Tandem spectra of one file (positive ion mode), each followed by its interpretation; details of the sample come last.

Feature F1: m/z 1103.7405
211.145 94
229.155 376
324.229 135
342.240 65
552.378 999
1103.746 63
The ion is C56H99N10O12+. Some main peaks are unassigned, so the spectrum may be mixed. It comes off at 365 s.

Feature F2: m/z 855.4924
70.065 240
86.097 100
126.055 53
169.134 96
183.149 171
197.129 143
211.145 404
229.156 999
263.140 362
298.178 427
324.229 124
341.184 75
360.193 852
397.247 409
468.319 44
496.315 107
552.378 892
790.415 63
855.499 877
Likely formula C43H66N8O10 ([M+H]+, ion C43H67N8O10+). This scan alone may not settle the call. It comes off at 366 s.
Possible structures for C43H66N8O10 [M+H]+ (probability): CC(C)C(NC(=O)C(NC(=O)C1CCCN1C(=O)C(N)C(C)O)C(C)C)C(=O)NC(C(=O)N1CCCC1C(=O)N1CCCC1C(=O)NC(Cc1ccccc1)C(=O)O)C(C)C 0.41; something else 0.59
Assigned peaks: m/z 70.065 C4H8N+; m/z 86.097 C5H12N+; m/z 126.055 C6H8NO2+; m/z 169.134 C9H17N2O+; m/z 197.129 C10H17N2O2+; m/z 211.145 C11H19N2O2+; m/z 229.156 C11H21N2O3+; m/z 855.499 C43H67N8O10+ (precursor)

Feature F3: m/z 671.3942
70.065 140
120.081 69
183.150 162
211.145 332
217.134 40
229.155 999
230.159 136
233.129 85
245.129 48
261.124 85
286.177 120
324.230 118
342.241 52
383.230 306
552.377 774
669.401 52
Fragments with one fitting formula: 120.081 C8H10N+, 70.065 C4H8N+. It comes off at 364 s.

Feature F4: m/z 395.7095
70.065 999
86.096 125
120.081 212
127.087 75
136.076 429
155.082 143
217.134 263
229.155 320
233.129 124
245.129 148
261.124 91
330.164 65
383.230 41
Fragments with one fitting formula: 120.081 C8H10N+, 86.096 C5H12N+, 70.065 C4H8N+. Commonly read as 120.081 (phenylalanine immonium), 70.065 (proline immonium), though other structures fit. It comes off at 366 s.

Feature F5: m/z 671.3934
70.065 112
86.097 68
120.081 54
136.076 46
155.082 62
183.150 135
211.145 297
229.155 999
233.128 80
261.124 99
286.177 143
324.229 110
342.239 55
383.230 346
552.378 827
Fragments with one fitting formula: 120.081 C8H10N+, 86.097 C5H12N+, 70.065 C4H8N+. It comes off at 367 s.

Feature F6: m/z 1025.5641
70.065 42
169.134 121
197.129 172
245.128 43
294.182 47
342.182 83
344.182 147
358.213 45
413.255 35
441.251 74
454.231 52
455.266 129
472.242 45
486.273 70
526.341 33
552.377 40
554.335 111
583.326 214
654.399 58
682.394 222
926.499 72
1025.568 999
Best ion formula, uncertain: C50H77N10O13+. It comes off at 367 s.
Assigned peaks: m/z 70.065 C4H8N+; m/z 169.134 C9H17N2O+; m/z 197.129 C10H17N2O2+; m/z 245.128 C14H17N2O2+; m/z 294.182 C15H24N3O3+; m/z 926.499 C45H68N9O12+ (C5H9NO lost); m/z 1025.568 C50H77N10O13+ (precursor)

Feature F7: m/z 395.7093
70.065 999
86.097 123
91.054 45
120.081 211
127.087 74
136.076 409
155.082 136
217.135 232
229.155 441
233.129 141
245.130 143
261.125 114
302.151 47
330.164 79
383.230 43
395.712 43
Fragments with one fitting formula: 120.081 C8H10N+, 86.097 C5H12N+, 70.065 C4H8N+. Commonly read as 120.081 (phenylalanine immonium), 70.065 (proline immonium), though other structures fit. It comes off at 365 s.

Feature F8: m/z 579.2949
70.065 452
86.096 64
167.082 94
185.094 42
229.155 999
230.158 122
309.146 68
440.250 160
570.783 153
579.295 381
Fragments with one fitting formula: 86.096 C5H12N+, 70.065 C4H8N+. Commonly read as 70.065 (proline immonium), though other structures fit. It comes off at 368 s.

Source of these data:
Source: Burkholderia multivorans
Acquired on: impact II
Sample: medium: LB; treatment: untreated control; time: 48 h; extract: solid-phase extraction; strain: CF2
Title: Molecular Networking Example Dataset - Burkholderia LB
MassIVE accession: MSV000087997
